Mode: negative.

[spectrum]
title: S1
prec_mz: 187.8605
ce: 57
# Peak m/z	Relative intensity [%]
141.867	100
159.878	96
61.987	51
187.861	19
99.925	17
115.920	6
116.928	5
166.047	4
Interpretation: Likely inorganic or metal-containing ion. (p = 0.80). Retention 0.7 min.

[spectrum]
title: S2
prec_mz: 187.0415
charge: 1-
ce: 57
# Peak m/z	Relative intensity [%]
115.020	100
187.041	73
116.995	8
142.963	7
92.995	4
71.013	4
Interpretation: Ranked ion formulas (unconfirmed): C8H11O3S-, score 0.15. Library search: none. Retention 0.7 min.

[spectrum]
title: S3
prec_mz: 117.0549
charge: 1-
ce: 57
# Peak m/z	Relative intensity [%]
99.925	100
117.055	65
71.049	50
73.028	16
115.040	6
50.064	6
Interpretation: The ion is C5H9O3-. Retention 0.7 min.

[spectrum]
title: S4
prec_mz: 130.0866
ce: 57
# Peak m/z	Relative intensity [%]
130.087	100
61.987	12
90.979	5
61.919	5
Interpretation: Best ion formula, uncertain: C6H12NO2-. Retention 0.7 min.

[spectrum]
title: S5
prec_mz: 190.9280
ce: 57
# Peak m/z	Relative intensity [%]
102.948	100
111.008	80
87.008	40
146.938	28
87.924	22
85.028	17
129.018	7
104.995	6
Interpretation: Likely inorganic or metal-containing ion. (p = 0.80) The spectrum may be mixed. Retention 0.7 min.

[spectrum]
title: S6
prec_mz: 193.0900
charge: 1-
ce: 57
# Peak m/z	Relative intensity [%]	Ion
79.956	100
193.090	91	C8H17O3S- precursor
80.964	6	HO3S-
152.997	2
Interpretation: Ion C8H17O3S-, likely [M-H]- of C8H18O3S; structure open. Likely class: Organic sulfonic acids and derivatives. (p = 0.87). Retention 0.7 min.
Chance of each structure for C8H18O3S [M-H]-: octane-1-sulfonic acid, CCCCCCCCS(=O)(=O)O, p=0.48 | other, p=0.52

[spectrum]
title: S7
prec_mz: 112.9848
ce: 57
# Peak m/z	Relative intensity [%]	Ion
68.995	100	CF3- loss of CO2
97.929	5
112.984	3	C2F3O2- precursor
Interpretation: [M-H]- of C2HF3O2, probably Trifluoroacetic acid, O=C(O)C(F)(F)F. Likely class: Carboxylic acids and derivatives. (p = 0.82). Retention 0.7 min.
Chance of each structure for C2HF3O2 [M-H]-: Trifluoroacetic acid, O=C(O)C(F)(F)F, p=0.82 | other, p=0.18

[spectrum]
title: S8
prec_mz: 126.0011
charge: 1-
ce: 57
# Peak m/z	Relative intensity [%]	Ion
56.980	100	C2HS- loss of C3H3NO
57.975	67	CNS- loss of C4H4O
126.001	10	C5H4NOS- precursor
106.115	6
Interpretation: Ion C5H4NOS-, likely [M-H]- of C5H5NOS; structure open. (p = 0.83). Retention 0.7 min.
Chance of each structure for C5H5NOS [M-H]-: 3-hydroxy-1H-pyridine-2-thione, Oc1ccc[nH]c1=S, p=0.07 | 2-methylidene-5-sulfanylidenepyrrolidin-3-one, C=C1NC(=S)CC1=O, p=0.03 | other, p=0.90

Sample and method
Mass spectrometer: Thermo Q Exactive HF hybrid Orbitrap
Preparation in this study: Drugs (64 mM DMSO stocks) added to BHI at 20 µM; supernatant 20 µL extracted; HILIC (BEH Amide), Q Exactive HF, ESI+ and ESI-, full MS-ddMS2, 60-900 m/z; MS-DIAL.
This injection: treatment: Dicyclominehydrochloride; run type: medium control; material: bacterial growth medium; dose: 20 µM; medium: Brain Heart Infusion
Data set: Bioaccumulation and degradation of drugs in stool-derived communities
